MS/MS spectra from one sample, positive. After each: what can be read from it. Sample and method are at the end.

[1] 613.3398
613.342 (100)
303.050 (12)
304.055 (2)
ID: The ion is C26H54NaO14+. Another ion of the same compound would help confirm this. Eluted at 220 s.

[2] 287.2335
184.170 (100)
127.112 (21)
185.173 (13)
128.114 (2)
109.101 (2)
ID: Likely carboxymethyl-dimethyl-[3-(octanoylamino)propyl]azanium, CCCCCCCC(=O)NCCC[N+](C)(C)CC(=O)[O-] (C15H30N2O3, [M+H]+). (p = 0.82). Eluted at 245 s.
Chance of each structure for C15H30N2O3 [M+H]+: carboxymethyl-dimethyl-[3-(octanoylamino)propyl]azanium, CCCCCCCC(=O)NCCC[N+](C)(C)CC(=O)[O-]: 0.82 | none of these: 0.18
Peak assignments: 127.112 C8H15O+ (piece *C(=O)CCCCCCC) | 184.170 C11H22NO+ (piece *CCCNC(=O)CCCCCCC)

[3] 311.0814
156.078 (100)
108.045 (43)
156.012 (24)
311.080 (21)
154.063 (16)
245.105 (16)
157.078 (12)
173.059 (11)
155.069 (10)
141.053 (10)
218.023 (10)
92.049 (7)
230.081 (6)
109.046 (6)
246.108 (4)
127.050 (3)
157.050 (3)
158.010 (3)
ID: Likely Sulfadimethoxine, COc1cc(NS(=O)(=O)c2ccc(N)cc2)nc(OC)n1 (C12H14N4O4S, [M+H]+). Class: Benzene and substituted derivatives. (p = 0.78). Eluted at 262 s.
Chance of each structure for C12H14N4O4S [M+H]+: Sulfadimethoxine, COc1cc(NS(=O)(=O)c2ccc(N)cc2)nc(OC)n1: 0.78 | sulphamoprine, COc1cc(OC)nc(NS(=O)(=O)c2ccc(N)cc2)n1: 0.09 | Sulfadoxine, COc1ncnc(NS(=O)(=O)c2ccc(N)cc2)c1OC: 0.05 | none of these: 0.08
Peak assignments: 92.049 C6H6N+ (piece *c1ccc(N)cc1) | 108.045 C6H6NO+ | 154.063 C6H8N3O2+ (piece *Nc1cc(OC)nc(OC)n1) | 156.012 C6H6NO2S+ (piece *S(=O)(=O)c1ccc(N)cc1) | 156.078 C6H10N3O2+ (piece *Nc1cc(OC)nc(OC)n1) | 218.023 C6H8N3O4S+ (piece *S(=O)(=O)Nc1cc(OC)nc(OC)n1) | 245.105 C12H13N4O2+ (H2O2S lost) | 311.080 C12H15N4O4S+ precursor

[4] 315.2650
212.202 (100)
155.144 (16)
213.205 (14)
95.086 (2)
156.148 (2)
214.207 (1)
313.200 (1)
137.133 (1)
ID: [M+H]+ of C17H34N2O3; best candidate, uncertain: 2-[3-(decanoylamino)propyl-dimethylazaniumyl]acetate, CCCCCCCCCC(=O)NCCC[N+](C)(C)CC(=O)[O-]. (p = 0.54). Eluted at 305 s.
Chance of each structure for C17H34N2O3 [M+H]+: 2-[3-(decanoylamino)propyl-dimethylazaniumyl]acetate, CCCCCCCCCC(=O)NCCC[N+](C)(C)CC(=O)[O-]: 0.54 | none of these: 0.46
Peak assignments: 155.144 C10H19O+ | 212.202 C13H26NO+

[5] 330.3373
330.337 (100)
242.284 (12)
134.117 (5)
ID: The ion is C20H44NO2+. Class: Organonitrogen compounds. (p = 1.00). Eluted at 413 s.
Peak assignments: 134.117 C6H16NO2+ | 242.284 C16H36N+ (C4H8O2 lost) | 330.337 C20H44NO2+ precursor

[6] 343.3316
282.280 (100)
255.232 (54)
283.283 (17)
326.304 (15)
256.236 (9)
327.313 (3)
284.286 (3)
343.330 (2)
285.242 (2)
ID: Likely formula C20H42N2O2 ([M+H]+, ion C20H43N2O2+). (p = 0.98). Eluted at 426 s.
Chance of each structure for C20H42N2O2 [M+H]+: N-[2-(2-hydroxyethylamino)ethyl]hexadecanamide, CCCCCCCCCCCCCCCC(=O)NCCNCCO: 0.30 | CCCCCCCCCCCCCCCC(=O)N(CCN)CCO (in silico): 0.09 | none of these: 0.61
Peak assignments: 255.232 C16H31O2+ (C4H12N2 lost) | 282.280 C18H36NO+ (C2H7NO lost) | 326.304 C20H40NO2+ (NH3 lost) | 343.330 C20H43N2O2+ precursor

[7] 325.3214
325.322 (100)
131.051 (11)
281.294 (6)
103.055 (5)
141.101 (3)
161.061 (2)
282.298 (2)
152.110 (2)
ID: The ion is C20H41N2O+. A better scan would help confirm this. Eluted at 440 s.

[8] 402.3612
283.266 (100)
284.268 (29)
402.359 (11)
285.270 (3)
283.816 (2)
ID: [M]+ of C23H48NO4; probably 2-hexadecanoyloxyethyl-bis(2-hydroxyethyl)-methylazanium, CCCCCCCCCCCCCCCC(=O)OCC[N+](C)(CCO)CCO or a near isomer. (p = 0.70). Eluted at 458 s.
Chance of each structure: 2-hexadecanoyloxyethyl-bis(2-hydroxyethyl)-methylazanium, CCCCCCCCCCCCCCCC(=O)OCC[N+](C)(CCO)CCO as [M]+: 0.70 | 2-[2-[2-(methylamino)ethoxy]ethoxy]ethyl hexadecanoate, CCCCCCCCCCCCCCCC(=O)OCCOCCOCCNC as [M+H]+: 0.03 | none of these: 0.27
Peak assignments: 283.266 C18H35O2+ | 402.359 C23H48NO4+ precursor

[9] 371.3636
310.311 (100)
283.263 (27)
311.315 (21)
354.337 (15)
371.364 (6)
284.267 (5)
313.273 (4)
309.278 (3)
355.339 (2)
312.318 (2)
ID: Likely formula C22H46N2O2 ([M+H]+, ion C22H47N2O2+). (p = 0.99). Eluted at 466 s.
Chance of each structure for C22H46N2O2 [M+H]+: N-[2-(2-hydroxyethylamino)ethyl]octadecanamide, CCCCCCCCCCCCCCCCCC(=O)NCCNCCO: 0.30 | N-(2-aminoethyl)-N-(2-hydroxyethyl)octadecanamide, CCCCCCCCCCCCCCCCCC(=O)N(CCN)CCO: 0.03 | none of these: 0.67
Peak assignments: 283.263 C18H35O2+ (C4H12N2 lost) | 310.311 C20H40NO+ (C2H7NO lost) | 354.337 C22H44NO2+ (NH3 lost) | 371.364 C22H47N2O2+ precursor

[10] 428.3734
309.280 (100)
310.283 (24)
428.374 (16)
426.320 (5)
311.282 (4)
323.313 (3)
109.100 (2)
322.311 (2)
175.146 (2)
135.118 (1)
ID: [M]+ of C25H50NO4; a weak lead is CCCCCCCCC=CCCCCCCCC(=O)OCC[N+](C)(CCO)CCO or something close to it. (p = 0.59). Eluted at 466 s.
Chance of each structure for C25H50NO4 [M]+: CCCCCCCCC=CCCCCCCCC(=O)OCC[N+](C)(CCO)CCO: 0.59 | none of these: 0.41
Peak assignments: 309.280 C20H37O2+ | 428.374 C25H50NO4+ precursor

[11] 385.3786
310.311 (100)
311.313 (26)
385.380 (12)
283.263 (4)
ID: Tentative composition C23H49N2O2+. (p = 0.72). Eluted at 473 s.
Chance of each structure for C23H48N2O2 [M+H]+: N-[2-(1-hydroxypropylamino)ethyl]octadecanamide, CCCCCCCCCCCCCCCCCC(=O)NCCNC(O)CC: 0.20 | N-[2-(3-hydroxypropylamino)ethyl]octadecanamide, CCCCCCCCCCCCCCCCCC(=O)NCCNCCCO: 0.06 | N-[2-[2-hydroxyethyl(methyl)amino]ethyl]octadecanamide, CCCCCCCCCCCCCCCCCC(=O)NCCN(C)CCO: 0.04 | none of these: 0.70
Peak assignments: 310.311 C20H40NO+ (C3H9NO lost) | 385.380 C23H49N2O2+ precursor

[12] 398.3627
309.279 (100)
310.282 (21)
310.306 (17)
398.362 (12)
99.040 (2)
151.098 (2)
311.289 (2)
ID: The ion is C24H48NO3+. Class: Fatty Acyls. A better scan would help confirm this. (p = 0.96). Eluted at 479 s.
Chance of each structure for C24H48NO3 [M]+: CCCCCCCCC=CCCCCCCCC(=O)OCC[N+](C)(C)CCO: 0.18 | none of these: 0.82
Peak assignments: 309.279 C20H37O2+ (C4H11NO lost) | 398.362 C24H48NO3+ precursor

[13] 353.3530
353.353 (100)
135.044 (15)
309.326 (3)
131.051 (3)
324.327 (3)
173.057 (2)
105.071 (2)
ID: Tentative composition C22H45N2O+. A better scan would help confirm this. Eluted at 482 s.

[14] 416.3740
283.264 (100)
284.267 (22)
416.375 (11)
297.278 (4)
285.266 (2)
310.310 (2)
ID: Tentative composition C24H50NO4+. (p = 0.71). Eluted at 486 s.
Peak assignments: 283.264 C18H35O2+ | 416.375 C24H50NO4+ precursor

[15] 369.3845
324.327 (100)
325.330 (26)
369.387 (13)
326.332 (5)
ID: [M+H]+ of C23H48N2O; probably Stearamidopropyl dimethylamine, CCCCCCCCCCCCCCCCCC(=O)NCCCN(C)C or a near isomer. Class: Fatty Acyls. (p = 0.80). Eluted at 487 s.
Chance of each structure for C23H48N2O [M+H]+: Stearamidopropyl dimethylamine, CCCCCCCCCCCCCCCCCC(=O)NCCCN(C)C: 0.80 | none of these: 0.20
Peak assignments: 324.327 C21H42NO+ (C2H7N lost) | 369.387 C23H49N2O+ precursor

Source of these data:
Study organism: Homo sapiens
MS platform: maXis
This injection: material: child mattress dust; health: asthma
Data set: Mattress Dust
